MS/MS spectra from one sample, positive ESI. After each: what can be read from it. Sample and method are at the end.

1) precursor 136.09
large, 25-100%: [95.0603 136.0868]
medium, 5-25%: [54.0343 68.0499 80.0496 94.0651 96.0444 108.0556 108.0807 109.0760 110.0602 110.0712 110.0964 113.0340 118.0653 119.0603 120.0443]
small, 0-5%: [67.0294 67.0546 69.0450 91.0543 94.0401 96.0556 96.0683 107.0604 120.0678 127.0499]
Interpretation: No annotation. Observed at 342 s.

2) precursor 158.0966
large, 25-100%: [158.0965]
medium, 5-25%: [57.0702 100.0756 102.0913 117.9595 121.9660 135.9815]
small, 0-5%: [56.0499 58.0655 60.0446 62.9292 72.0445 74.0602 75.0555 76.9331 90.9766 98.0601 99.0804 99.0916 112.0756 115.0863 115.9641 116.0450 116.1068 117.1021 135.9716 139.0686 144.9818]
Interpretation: Unknown. Observed at 342 s.

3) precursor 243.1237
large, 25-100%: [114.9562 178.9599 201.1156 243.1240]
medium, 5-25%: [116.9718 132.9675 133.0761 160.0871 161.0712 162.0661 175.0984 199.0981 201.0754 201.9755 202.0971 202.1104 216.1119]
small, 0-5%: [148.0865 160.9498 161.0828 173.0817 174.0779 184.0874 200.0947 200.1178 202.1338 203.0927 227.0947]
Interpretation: No confident match or formula. Observed at 343 s.

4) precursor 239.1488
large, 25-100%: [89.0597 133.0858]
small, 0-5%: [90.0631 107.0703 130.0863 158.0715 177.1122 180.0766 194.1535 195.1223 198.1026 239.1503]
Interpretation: Unassigned. Observed at 343 s.

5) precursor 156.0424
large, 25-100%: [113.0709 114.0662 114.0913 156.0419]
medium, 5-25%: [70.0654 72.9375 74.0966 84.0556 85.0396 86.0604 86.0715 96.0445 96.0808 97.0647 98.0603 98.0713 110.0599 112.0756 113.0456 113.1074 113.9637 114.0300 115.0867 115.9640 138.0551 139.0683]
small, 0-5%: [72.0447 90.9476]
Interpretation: No confident match or formula. Observed at 343 s.

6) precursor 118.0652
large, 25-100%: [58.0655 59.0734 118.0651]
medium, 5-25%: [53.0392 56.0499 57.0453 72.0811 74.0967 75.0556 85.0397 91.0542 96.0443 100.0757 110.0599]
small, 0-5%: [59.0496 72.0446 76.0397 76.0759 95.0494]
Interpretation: Not annotated. Observed at 344 s.

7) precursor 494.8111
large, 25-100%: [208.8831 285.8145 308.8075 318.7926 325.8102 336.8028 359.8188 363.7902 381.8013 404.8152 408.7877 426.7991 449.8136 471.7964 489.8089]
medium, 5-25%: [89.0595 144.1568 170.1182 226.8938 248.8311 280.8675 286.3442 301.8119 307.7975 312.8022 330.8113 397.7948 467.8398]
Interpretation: Likely inorganic or metal-containing ion. Observed at 347 s.

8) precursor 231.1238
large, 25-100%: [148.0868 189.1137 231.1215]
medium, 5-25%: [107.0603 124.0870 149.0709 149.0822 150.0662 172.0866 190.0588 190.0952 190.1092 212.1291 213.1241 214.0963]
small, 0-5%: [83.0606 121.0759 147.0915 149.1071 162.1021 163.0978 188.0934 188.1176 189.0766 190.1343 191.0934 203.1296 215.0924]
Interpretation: Not annotated. Observed at 347 s.

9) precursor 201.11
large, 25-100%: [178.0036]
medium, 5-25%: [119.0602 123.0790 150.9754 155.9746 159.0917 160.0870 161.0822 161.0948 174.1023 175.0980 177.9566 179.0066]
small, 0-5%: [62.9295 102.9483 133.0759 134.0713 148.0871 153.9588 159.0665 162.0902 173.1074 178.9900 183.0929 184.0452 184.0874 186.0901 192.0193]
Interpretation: Not annotated. Observed at 348 s.

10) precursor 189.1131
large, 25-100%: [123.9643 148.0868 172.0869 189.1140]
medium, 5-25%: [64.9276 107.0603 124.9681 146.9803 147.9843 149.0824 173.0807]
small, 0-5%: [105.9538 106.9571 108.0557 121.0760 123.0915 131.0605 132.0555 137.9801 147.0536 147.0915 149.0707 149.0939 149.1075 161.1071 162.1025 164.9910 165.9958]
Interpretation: Not annotated. Observed at 348 s.

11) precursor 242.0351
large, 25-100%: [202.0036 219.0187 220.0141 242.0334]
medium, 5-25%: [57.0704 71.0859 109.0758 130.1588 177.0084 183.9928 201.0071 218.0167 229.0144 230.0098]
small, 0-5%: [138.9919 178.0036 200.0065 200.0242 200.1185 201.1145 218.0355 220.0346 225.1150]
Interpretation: Unknown. Observed at 353 s.

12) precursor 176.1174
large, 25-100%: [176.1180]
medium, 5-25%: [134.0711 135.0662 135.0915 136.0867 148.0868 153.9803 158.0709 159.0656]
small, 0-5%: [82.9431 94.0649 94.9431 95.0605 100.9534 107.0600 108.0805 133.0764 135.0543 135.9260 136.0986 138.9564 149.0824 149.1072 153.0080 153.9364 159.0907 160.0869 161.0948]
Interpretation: Unknown. Observed at 353 s.

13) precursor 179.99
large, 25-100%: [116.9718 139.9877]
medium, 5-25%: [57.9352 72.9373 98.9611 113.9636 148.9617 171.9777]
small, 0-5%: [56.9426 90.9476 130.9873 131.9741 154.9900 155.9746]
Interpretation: Likely inorganic or metal-containing ion. Observed at 357 s.

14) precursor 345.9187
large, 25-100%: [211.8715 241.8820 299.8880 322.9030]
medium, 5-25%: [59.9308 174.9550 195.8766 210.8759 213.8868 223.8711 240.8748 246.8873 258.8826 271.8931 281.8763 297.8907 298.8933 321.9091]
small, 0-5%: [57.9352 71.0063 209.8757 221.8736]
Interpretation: Likely inorganic or metal-containing ion. Observed at 357 s.

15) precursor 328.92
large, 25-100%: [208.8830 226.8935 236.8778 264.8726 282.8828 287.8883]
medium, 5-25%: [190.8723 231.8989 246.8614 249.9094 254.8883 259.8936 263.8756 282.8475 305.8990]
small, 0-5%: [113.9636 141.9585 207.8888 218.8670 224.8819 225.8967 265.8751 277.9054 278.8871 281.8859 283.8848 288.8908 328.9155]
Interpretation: Likely inorganic or metal-containing ion. Observed at 357 s.

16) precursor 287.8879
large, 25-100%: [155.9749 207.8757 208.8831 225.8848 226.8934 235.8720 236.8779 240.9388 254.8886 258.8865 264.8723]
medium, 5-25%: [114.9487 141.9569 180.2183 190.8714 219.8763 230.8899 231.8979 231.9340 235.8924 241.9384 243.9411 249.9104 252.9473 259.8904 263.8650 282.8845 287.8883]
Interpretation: Likely inorganic or metal-containing ion. Observed at 359 s.

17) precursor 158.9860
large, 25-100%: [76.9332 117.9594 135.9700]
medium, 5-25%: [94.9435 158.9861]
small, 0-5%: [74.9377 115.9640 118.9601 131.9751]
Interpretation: Likely inorganic or metal-containing ion. Observed at 359 s.

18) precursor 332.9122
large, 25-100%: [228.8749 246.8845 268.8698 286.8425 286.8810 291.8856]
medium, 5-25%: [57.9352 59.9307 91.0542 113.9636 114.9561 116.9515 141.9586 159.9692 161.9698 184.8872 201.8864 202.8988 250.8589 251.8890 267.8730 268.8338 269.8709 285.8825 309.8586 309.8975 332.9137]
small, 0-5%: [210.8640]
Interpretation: Likely inorganic or metal-containing ion. Observed at 359 s.

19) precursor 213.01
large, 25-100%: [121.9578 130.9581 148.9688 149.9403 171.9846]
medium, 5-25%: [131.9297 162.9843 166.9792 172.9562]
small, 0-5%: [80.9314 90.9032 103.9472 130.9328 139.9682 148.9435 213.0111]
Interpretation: Likely inorganic or metal-containing ion. Observed at 362 s.

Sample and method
Instrument: Q Exactive
This injection: method: C18 reverse phase, positive mode, Q Exactive; run type: blank
Study: ONR Primary - plasma
